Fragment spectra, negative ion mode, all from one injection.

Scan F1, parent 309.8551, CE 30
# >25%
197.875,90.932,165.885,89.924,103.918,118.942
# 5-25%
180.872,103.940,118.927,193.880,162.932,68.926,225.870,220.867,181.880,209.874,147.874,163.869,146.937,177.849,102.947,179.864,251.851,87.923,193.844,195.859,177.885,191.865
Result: Likely inorganic or metal-containing ion. Retention time: 14 s.

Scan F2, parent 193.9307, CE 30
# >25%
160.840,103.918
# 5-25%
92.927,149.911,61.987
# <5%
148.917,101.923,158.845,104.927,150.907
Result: Likely inorganic or metal-containing ion. The spectrum may be mixed. Retention time: 20 s.

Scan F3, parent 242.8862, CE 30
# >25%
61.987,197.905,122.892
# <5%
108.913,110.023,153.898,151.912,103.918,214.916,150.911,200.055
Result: Likely inorganic or metal-containing ion. Retention time: 35 s.

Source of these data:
Organism: Homo sapiens
Method: negative mode, HSS T3 reversed phase
Time: 72 h pyruvate deprivation
Treatment: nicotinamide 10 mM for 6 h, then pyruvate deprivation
Strain: RKO
Material: colorectal cancer cells
Genotype: wild type (negative control shRNA)
Study: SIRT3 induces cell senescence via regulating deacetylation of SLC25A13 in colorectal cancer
